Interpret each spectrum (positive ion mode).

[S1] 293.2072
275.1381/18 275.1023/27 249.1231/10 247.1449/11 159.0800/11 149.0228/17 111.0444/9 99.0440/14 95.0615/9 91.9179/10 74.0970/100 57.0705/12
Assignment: Ion formula probably C13H29N2O5+. This ion alone may not settle the call. Retention 1.1 min.
Fragment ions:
- m/z 159.0800 C11H11O+
- m/z 111.0444 C6H7O2+
- m/z 99.0440 C5H7O2+
- m/z 95.0615 C5H7N2+
- m/z 74.0970 C4H12N+
- m/z 57.0705 C4H9+

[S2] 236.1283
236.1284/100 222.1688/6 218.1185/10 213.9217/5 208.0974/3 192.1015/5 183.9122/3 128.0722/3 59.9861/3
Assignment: Ion formula probably C13H18NO3+. Retention 1.1 min.

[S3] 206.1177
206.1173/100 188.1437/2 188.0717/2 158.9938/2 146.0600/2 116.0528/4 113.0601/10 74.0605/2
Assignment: Ion C12H16NO2+, likely [M+H]+ of C12H15NO2; structure open. Retention 1.1 min.
Fragment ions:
- m/z 206.1173 C12H16NO2+ precursor
- m/z 146.0600 C9H8NO+ loss of C3H8O
- m/z 113.0601 C6H9O2+ loss of C6H7N
- m/z 74.0605 C3H8NO+
Chance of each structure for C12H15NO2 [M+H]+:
- 2-anilinoethyl 2-methylprop-2-enoate, C=C(C)C(=O)OCCNc1ccccc1 16%
- other 84%

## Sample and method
Source given for the study: environmental samples
Acquired on: Q Exactive HF
Preparation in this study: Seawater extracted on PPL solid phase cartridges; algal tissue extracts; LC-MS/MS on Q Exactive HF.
Water position: Benthos
Extract: PPL solid phase extraction
Material: seawater dissolved organic matter
Setting: kelp forest site 2
Data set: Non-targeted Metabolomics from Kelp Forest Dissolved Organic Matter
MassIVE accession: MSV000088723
